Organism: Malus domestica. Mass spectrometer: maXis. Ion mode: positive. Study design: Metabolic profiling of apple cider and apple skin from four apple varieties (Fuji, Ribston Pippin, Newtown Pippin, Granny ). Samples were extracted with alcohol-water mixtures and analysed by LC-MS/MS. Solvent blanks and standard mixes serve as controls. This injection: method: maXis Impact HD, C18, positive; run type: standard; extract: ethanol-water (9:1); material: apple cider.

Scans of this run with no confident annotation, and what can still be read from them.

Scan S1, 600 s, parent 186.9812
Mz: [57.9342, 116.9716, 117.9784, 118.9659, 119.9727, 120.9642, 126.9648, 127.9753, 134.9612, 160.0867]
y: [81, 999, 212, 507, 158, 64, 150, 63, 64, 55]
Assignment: Likely inorganic or metal-containing ion. Estimated probability 0.80.

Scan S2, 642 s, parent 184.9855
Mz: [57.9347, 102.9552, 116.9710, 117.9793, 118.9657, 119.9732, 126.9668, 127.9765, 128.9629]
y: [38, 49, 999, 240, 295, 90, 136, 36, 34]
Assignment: Likely inorganic or metal-containing ion. Estimated probability 0.80.

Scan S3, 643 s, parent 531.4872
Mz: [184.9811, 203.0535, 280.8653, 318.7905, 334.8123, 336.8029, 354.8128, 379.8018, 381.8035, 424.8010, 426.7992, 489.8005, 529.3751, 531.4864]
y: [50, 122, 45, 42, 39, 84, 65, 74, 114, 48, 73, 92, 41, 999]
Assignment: Ion formula C32H64N2NaO2+; adduct and structure open. Another ion of the same compound would help confirm this.

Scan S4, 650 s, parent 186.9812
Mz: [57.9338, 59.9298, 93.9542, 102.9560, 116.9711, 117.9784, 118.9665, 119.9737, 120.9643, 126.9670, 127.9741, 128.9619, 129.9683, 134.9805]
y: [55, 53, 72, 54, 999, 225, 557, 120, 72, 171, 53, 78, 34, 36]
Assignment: Likely inorganic or metal-containing ion. Estimated probability 0.80.

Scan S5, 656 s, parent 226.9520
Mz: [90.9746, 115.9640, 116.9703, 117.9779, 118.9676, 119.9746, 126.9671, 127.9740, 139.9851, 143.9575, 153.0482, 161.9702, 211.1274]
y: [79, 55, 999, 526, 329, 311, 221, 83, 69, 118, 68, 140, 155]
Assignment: Likely inorganic or metal-containing ion. Estimated probability 0.80.

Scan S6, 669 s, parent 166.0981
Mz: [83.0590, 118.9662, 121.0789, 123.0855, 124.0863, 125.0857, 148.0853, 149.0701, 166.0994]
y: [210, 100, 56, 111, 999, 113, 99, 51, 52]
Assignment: Tentative composition C8H12N3O+. A better scan would help confirm this. Estimated probability 0.59.
Assigned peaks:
- 124.0863 C6H10N3+ loss of C2H2O
- 149.0701 C8H9N2O+ loss of NH3
- 166.0994 precursor

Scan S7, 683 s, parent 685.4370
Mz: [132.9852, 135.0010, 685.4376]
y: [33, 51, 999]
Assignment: Ion formula C42H63NaO4P+; adduct and structure open. Another ion of the same compound would help confirm this.

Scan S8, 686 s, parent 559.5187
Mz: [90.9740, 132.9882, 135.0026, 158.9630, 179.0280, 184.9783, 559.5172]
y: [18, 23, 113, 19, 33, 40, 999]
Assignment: Ion formula C34H68N2NaO2+; adduct and structure open. Another ion of the same compound would help confirm this.
